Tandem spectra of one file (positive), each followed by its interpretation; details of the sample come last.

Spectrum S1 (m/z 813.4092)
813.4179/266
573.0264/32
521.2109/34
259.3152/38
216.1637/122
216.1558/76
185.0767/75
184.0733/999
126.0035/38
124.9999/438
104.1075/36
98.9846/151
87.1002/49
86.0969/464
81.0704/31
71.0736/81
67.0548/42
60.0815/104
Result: Low-mass fragments fit 86.0969 C5H12N+, 60.0815 C3H10N+. Retention 904 s.

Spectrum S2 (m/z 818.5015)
349.2369/289 "C21H33O4+"
339.2158/182
321.2056/349 "C19H29O4+"
293.2106/145 "C18H29O3+"
275.2003/999 "C18H27O2+"
265.1794/228 "C16H25O3+"
247.1690/242 "C16H23O2+"
145.1012/169 "C11H13+"
131.0855/200 "C10H11+"
119.0856/185 "C9H11+"
117.0701/142 "C9H9+"
107.0858/172 "C8H11+"
105.0702/278 "C8H9+"
93.0702/320 "C7H9+"
91.0547/369 "C7H7+"
81.0704/246 "C6H9+"
79.0548/300 "C6H7+"
67.0548/213 "C5H7+"
Result: Tentative composition C45H72NO12+. This ion alone may not settle the call. Estimated probability 0.70. Retention 905 s.

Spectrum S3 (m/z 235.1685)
235.1691/999 "C15H23O2+ precursor"
228.1061/12
219.1040/14
179.1065/242 "C11H15O2+ (loss of C4H8)"
172.8815/13
165.9870/12
127.1030/13
127.0093/12
123.0442/21 "C7H7O2+"
108.0456/14
95.0495/12
93.0702/12
79.0547/17
67.0548/24 "C5H7+"
57.0705/456 "C4H9+"
Result: Tentatively 3,5-Ditert-butyl-4-hydroxybenzaldehyde, CC(C)(C)c1cc(C=O)cc(C(C)(C)C)c1O (C15H22O2, [M+H]+). Estimated probability 0.60. Retention 905 s.
Possible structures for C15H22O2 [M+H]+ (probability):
- 3,5-Ditert-butyl-4-hydroxybenzaldehyde, CC(C)(C)c1cc(C=O)cc(C(C)(C)C)c1O (0.60)
- 3,5-Di-tert-butylsalicylaldehyde, CC(C)(C)c1cc(C=O)c(O)c(C(C)(C)C)c1 (0.06)
- something else (0.34)

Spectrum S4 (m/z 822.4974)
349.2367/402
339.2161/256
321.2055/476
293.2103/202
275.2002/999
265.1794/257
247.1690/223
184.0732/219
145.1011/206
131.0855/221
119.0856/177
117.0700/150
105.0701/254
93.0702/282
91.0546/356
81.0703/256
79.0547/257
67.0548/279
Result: Low-mass fragments fit 145.1011 C11H13+, 131.0855 C10H11+, 119.0856 C9H11+, 117.0700 C9H9+, 105.0701 C8H9+, 93.0702 C7H9+, 91.0546 C7H7+, 81.0703 C6H9+, 79.0547 C6H7+, 67.0548 C5H7+. Retention 906 s.

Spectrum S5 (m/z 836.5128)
367.2474/212 "C21H35O5+"
349.2368/417 "C21H33O4+"
339.2162/185 "C19H31O5+"
321.2055/550 "C19H29O4+"
293.2104/204
275.2001/999 "C18H27O2+"
265.1793/247 "C16H25O3+"
247.1689/259 "C16H23O2+"
145.1010/235 "C11H13+"
131.0857/179 "C10H11+"
107.0859/200 "C8H11+"
105.0702/360 "C8H9+"
95.0496/178 "C6H7O+"
93.0703/346 "C7H9+"
91.0547/410 "C7H7+"
81.0704/302 "C6H9+"
79.0547/313 "C6H7+"
67.0548/348 "C5H7+"
Result: Tentative composition C45H74NO13+. Estimated probability 0.77. Retention 906 s.

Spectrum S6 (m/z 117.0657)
117.0661/107 "C4H9N2O2+ precursor"
115.0543/73
100.0761/159
83.0082/60
75.0835/70
75.0559/999 "C2H7N2O+ (loss of C2H2O)"
72.0813/83
72.0450/245 "C3H6NO+ (loss of CH3NO)"
71.0691/143
70.0657/94
69.8943/64
60.0451/207 "C2H6NO+ (loss of C2H3NO)"
59.0610/241 "C2H7N2+ (loss of C2H2O2)"
58.0658/139 "C3H8N+ (loss of CHNO2)"
57.9584/50
57.0455/109 "C2H5N2+ (loss of C2H4O2)"
53.0002/55
Result: Ion C4H9N2O2+, likely [M+H]+ of C4H8N2O2; structure open. Estimated probability 0.84. Retention 910 s.
Possible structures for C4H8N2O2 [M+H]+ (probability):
- N-acetyl-2-aminoacetamide, CC(=O)NC(=O)CN (0.11)
- N-Acetylglycinamide, CC(=O)NCC(N)=O (0.09)
- something else (0.80)

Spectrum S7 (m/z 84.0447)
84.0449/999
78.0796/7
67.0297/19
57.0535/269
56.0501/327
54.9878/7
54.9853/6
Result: Mass differences fit CO to 56.0501. Low-mass fragments fit 56.0501 C3H6N+. Retention 918 s.

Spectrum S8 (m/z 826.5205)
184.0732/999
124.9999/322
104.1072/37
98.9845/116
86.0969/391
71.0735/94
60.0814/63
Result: Low-mass fragments fit 86.0969 C5H12N+, 60.0814 C3H10N+. Retention 919 s.

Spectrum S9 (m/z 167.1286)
167.1290/621 "C8H15N4+ precursor"
150.1025/269 "C8H12N3+ (loss of NH3)"
126.1028/138 "C6H12N3+ (loss of C2H3N)"
125.0822/310 "C5H9N4+ (loss of C3H6)"
124.0870/173 "C6H10N3+ (loss of C2H5N)"
112.0871/125 "C5H10N3+ (loss of C3H5N)"
109.0763/329 "C6H9N2+ (loss of C2H6N2)"
102.9484/115
98.0716/122 "C4H8N3+ (loss of C4H7N)"
85.0765/110 "C4H9N2+ (loss of C4H6N2)"
84.9602/999
84.9381/104
83.0609/173 "C4H7N2+ (loss of C4H8N2)"
82.0656/170 "C5H8N+ (loss of C3H7N3)"
70.0657/114 "C4H8N+ (loss of C4H7N3)"
68.0501/114 "C4H6N+ (loss of C4H9N3)"
59.0610/161 "C2H7N2+"
56.0502/138 "C3H6N+"
Result: Ion C8H15N4+, likely [M+H]+ of C8H14N4; structure open. Estimated probability 0.78. Retention 921 s.

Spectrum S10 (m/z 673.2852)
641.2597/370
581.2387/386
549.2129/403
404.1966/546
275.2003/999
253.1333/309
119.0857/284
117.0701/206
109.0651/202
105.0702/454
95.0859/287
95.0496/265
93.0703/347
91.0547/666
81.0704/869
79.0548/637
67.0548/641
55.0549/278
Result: Low-mass fragments fit 119.0857 C9H11+, 117.0701 C9H9+, 109.0651 C7H9O+, 105.0702 C8H9+, 95.0859 C7H11+, 95.0496 C6H7O+, 93.0703 C7H9+, 91.0547 C7H7+, 81.0704 C6H9+, 79.0548 C6H7+, 67.0548 C5H7+, 55.0549 C4H7+. Retention 927 s.

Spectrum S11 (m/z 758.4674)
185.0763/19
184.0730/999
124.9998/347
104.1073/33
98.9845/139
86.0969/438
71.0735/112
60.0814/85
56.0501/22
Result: Low-mass fragments fit 86.0969 C5H12N+, 60.0814 C3H10N+. Retention 937 s.

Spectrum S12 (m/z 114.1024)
114.1028/999 "C5H12N3+ precursor"
97.0845/44
97.0765/55 "C5H9N2+ (loss of NH3)"
96.0811/44
86.0969/37
84.0642/39
79.0548/44
74.0479/53
72.9377/34
72.0813/419 "C4H10N+ (loss of CH2N2)"
71.0297/32
70.0656/126 "C4H8N+ (loss of CH4N2)"
69.0705/46
69.0454/44 "C3H5N2+ (loss of C2H7N)"
68.0501/49 "C4H6N+ (loss of CH6N2)"
60.0563/37
56.0501/57 "C3H6N+ (loss of C2H6N2)"
55.0549/144 "C4H7+ (loss of CH5N3)"
Result: Ion C5H12N3+, likely [M+H]+ of C5H11N3; structure open. Estimated probability 0.75. Retention 941 s.

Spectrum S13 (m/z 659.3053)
631.2256/621
599.2859/152 "C34H39N4O6+ (loss of C2H4O2)"
595.2535/175
585.2689/348
567.2617/329 "C33H35N4O5+ (loss of C3H8O3)"
553.2444/428 "C32H33N4O5+"
529.1551/144
525.2490/999
335.2580/112 "C21H35O3+"
237.1384/120 "C16H17N2+"
223.1228/182 "C15H15N2+"
209.1071/175 "C14H13N2+"
97.0288/131 "C5H5O2+"
91.0545/150 "C7H7+"
85.0288/142 "C4H5O2+"
81.0704/158 "C6H9+"
67.0549/152 "C5H7+"
61.0290/188 "C2H5O2+"
Result: Tentative composition C36H43N4O8+. Estimated probability 0.63. Retention 943 s.

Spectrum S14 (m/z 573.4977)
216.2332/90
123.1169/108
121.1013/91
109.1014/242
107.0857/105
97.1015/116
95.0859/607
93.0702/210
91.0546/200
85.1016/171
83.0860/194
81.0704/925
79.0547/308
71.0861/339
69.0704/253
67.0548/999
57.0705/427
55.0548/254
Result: Formula candidates: C36H65N2O3+ (score 0.67, explains 100%). The first would be C36H64N2O3 as [M+H]+. Under C36H65N2O3+: assigned ions: 216.2332 C13H30NO+, 123.1169 C9H15+, 121.1013 C9H13+, 109.1014 C8H13+, 107.0857 C8H11+, 97.1015 C7H13+, 95.0859 C7H11+, 93.0702 C7H9+, 91.0546 C7H7+, 85.1016 C6H13+, 83.0860 C6H11+, 81.0704 C6H9+, 79.0547 C6H7+, 71.0861 C5H11+, 69.0704 C5H9+, 67.0548 C5H7+, 57.0705 C4H9+, 55.0548 C4H7+. Retention 944 s.

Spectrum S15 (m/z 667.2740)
635.2495/442 "C36H35N4O7+ (loss of CH4O)"
607.2542/434 "C35H35N4O6+ (loss of C2H4O2)"
593.2388/999 "C34H33N4O6+ (loss of C3H6O2)"
575.2281/431
549.2493/916
517.2230/762
494.2312/155
479.2074/300
451.2120/199
419.1856/172 "C26H27O5+"
407.2235/180
405.2066/150
392.1981/128 "C23H26N3O3+"
391.1909/374 "C25H27O4+"
377.1756/337
376.1678/164
375.1596/150 "C24H23O4+"
361.1437/114 "C23H21O4+"
Result: Ion C37H39N4O8+, likely [M+H]+ of C37H38N4O8; structure open. Estimated probability 0.77. Retention 946 s.

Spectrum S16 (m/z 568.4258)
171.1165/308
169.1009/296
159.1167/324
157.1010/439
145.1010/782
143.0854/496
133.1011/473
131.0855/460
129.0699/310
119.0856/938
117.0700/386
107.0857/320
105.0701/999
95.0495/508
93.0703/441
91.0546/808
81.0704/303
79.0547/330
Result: Low-mass fragments fit 171.1165 C13H15+, 169.1009 C13H13+, 159.1167 C12H15+, 157.1010 C12H13+, 145.1010 C11H13+, 143.0854 C11H11+, 133.1011 C10H13+, 131.0855 C10H11+, 129.0699 C10H9+, 119.0856 C9H11+, 117.0700 C9H9+, 107.0857 C8H11+, 105.0701 C8H9+, 95.0495 C6H7O+, 93.0703 C7H9+, 91.0546 C7H7+, 81.0704 C6H9+, 79.0547 C6H7+. Formula candidates: C36H59NO2P+ (score 0.13, explains 100%). Retention 946 s.

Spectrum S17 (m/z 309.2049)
277.1794/163 "C17H25O3+ (loss of CH4O)"
249.1844/51 "C16H25O2+ (loss of C2H4O2)"
231.1741/105 "C16H23O+ (loss of C2H6O3)"
203.1792/77 "C15H23+"
161.0961/52 "C11H13O+"
147.1168/47 "C11H15+"
137.0596/999 "C8H9O2+"
119.0857/48 "C9H11+"
111.0442/99 "C6H7O2+"
109.0650/180 "C7H9O+"
95.0858/80 "C7H11+"
93.0703/46 "C7H9+"
91.0547/68 "C7H7+"
81.0704/435 "C6H9+"
79.0547/132 "C6H7+"
67.0548/83 "C5H7+"
55.0548/68 "C4H7+"
55.0185/116 "C3H3O+"
Result: Ion C18H29O4+, likely [M+H]+ of C18H28O4; structure open. Estimated probability 0.77. Retention 951 s.

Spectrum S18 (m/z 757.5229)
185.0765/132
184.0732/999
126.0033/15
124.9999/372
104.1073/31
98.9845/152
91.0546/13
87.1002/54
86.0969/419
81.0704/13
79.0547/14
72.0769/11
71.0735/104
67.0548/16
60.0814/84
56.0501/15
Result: Low-mass fragments fit 86.0969 C5H12N+, 60.0814 C3H10N+. Retention 957 s.

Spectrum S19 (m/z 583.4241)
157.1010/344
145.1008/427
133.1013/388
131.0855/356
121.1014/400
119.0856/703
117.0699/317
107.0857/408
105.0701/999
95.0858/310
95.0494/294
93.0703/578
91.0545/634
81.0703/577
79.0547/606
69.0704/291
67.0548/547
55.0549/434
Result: Low-mass fragments fit 157.1010 C12H13+, 145.1008 C11H13+, 133.1013 C10H13+, 131.0855 C10H11+, 121.1014 C9H13+, 119.0856 C9H11+, 117.0699 C9H9+, 107.0857 C8H11+, 105.0701 C8H9+, 95.0858 C7H11+, 95.0494 C6H7O+, 93.0703 C7H9+, 91.0545 C7H7+, 81.0703 C6H9+, 79.0547 C6H7+, 69.0704 C5H9+, 67.0548 C5H7+, 55.0549 C4H7+. Formula candidates: C39H55N2O2+ (score 0.15, explains 100%). Retention 957 s.

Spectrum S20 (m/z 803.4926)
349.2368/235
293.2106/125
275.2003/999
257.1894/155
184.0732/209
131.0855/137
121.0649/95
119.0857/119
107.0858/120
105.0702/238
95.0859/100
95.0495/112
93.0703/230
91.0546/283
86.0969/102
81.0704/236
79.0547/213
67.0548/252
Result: Low-mass fragments fit 131.0855 C10H11+, 121.0649 C8H9O+, 119.0857 C9H11+, 107.0858 C8H11+, 105.0702 C8H9+, 95.0859 C7H11+, 95.0495 C6H7O+, 93.0703 C7H9+, 91.0546 C7H7+, 86.0969 C5H12N+, 81.0704 C6H9+, 79.0547 C6H7+, 67.0548 C5H7+. Retention 966 s.

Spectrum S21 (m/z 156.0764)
115.1061/87
114.1029/59
114.0665/76 "C4H8N3O+ (loss of C2H2O)"
112.0871/72 "C5H10N3+ (loss of CO2)"
110.0716/999 "C5H8N3+ (loss of CH2O2)"
98.0968/115
97.0764/86 "C5H9N2+ (loss of CHNO2)"
85.0402/56 "C3H5N2O+ (loss of C3H5NO)"
84.0561/185 "C3H6N3+ (loss of C3H4O2)"
73.0847/60
72.0814/105 "C4H10N+ (loss of C2N2O2)"
71.0610/61 "C3H7N2+ (loss of C3H3NO2)"
70.0657/91 "C4H8N+ (loss of C2H2N2O2)"
69.0453/614 "C3H5N2+ (loss of C3H5NO2)"
68.0501/147 "C4H6N+ (loss of C2H4N2O2)"
59.0610/65 "C2H7N2+ (loss of C4H3NO2)"
56.0501/93 "C3H6N+"
55.0549/103 "C4H7+"
Result: Ion C6H10N3O2+, likely [M+H]+ of C6H9N3O2; structure open. Estimated probability 0.87. Retention 970 s.
Possible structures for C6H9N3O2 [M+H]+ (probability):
- histidine, NC(Cc1c[nH]cn1)C(=O)O (0.13)
- 3-(1-Pyrazolyl)-alanine, NC(Cn1cccn1)C(=O)O (0.07)
- 2-(pyrazol-1-ylamino)propanoic acid, CC(Nn1cccn1)C(=O)O (0.07)
- something else (0.73)

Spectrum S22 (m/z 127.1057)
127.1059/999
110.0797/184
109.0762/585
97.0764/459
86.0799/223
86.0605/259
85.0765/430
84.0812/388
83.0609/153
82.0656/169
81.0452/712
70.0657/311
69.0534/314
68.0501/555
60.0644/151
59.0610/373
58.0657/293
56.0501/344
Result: Tentative composition C6H12N3+. The selected precursor is its M+1 isotope peak. Estimated probability 0.90. Retention 972 s.

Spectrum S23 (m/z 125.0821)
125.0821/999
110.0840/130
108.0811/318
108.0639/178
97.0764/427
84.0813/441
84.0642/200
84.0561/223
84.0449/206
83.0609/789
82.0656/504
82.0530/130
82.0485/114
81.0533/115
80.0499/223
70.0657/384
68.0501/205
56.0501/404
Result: Low-mass fragments fit 108.0811 C7H10N+, 97.0764 C5H9N2+, 84.0813 C5H10N+, 84.0449 C4H6NO+, 83.0609 C4H7N2+, 82.0656 C5H8N+, 80.0499 C5H6N+, 70.0657 C4H8N+, 68.0501 C4H6N+, 56.0501 C3H6N+. Retention 976 s.

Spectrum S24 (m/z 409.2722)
221.1533/205 "C14H21O2+"
165.0909/265 "C10H13O2+"
147.1166/319 "C11H15+"
145.1010/312 "C11H13+"
142.0776/186 "C11H10+•"
131.0855/238 "C10H11+"
129.0699/175 "C10H9+"
119.0856/578 "C9H11+"
107.0858/197 "C8H11+"
105.0701/999 "C8H9+"
95.0859/179 "C7H11+"
95.0495/557 "C6H7O+"
93.0703/366 "C7H9+"
91.0546/546 "C7H7+"
81.0704/266 "C6H9+"
79.0547/319 "C6H7+"
67.0548/209 "C5H7+"
55.0549/179 "C4H7+"
Result: Ion C27H37O3+, likely [M+H]+ of C27H36O3; structure open. Estimated probability 0.79. Retention 980 s.
Possible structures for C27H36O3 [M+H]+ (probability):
- Apo-10'-violaxanthal, CC(C=CC=O)=CC=CC=C(C)C=CC=C(C)C=CC12OC1(C)CC(O)CC2(C)C (0.22)
- CC(C=CC=O)=CC=CC=C(C)C=CC=C(C)C1C=C2C(C)(C)CC(O)CC2(C)O1 (in silico) (0.05)
- CC(=O)CCCC(C)(C)C(=O)C=CC(C)=CC=CC(C)=CC=CC=C(C)C=CC=O (0.03)
- something else (0.70)

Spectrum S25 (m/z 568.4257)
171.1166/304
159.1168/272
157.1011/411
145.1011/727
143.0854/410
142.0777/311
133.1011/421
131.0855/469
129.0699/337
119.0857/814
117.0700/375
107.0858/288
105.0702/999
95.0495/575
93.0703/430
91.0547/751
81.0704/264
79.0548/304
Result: Low-mass fragments fit 171.1166 C13H15+, 159.1168 C12H15+, 157.1011 C12H13+, 145.1011 C11H13+, 143.0854 C11H11+, 133.1011 C10H13+, 131.0855 C10H11+, 129.0699 C10H9+, 119.0857 C9H11+, 117.0700 C9H9+, 107.0858 C8H11+, 105.0702 C8H9+, 95.0495 C6H7O+, 93.0703 C7H9+, 91.0547 C7H7+, 81.0704 C6H9+, 79.0548 C6H7+. Formula candidates: C36H59NO2P+ (score 0.11, explains 100%). Retention 992 s.

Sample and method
Organism: Arabidopsis thaliana
Instrument: Q Exactive
Study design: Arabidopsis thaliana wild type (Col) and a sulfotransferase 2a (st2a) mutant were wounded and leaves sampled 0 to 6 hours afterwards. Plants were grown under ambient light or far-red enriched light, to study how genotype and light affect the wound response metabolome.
Extract: methanol-water (1:1)
Method: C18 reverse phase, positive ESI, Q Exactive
Genotype: sulfotransferase 2a mutant
Time: 6 h after wounding
Material: leaves
Treatment: wounding
Setting: far-red enriched light
Title: Athaliana WT mutant 0-6h positive mode
Accession: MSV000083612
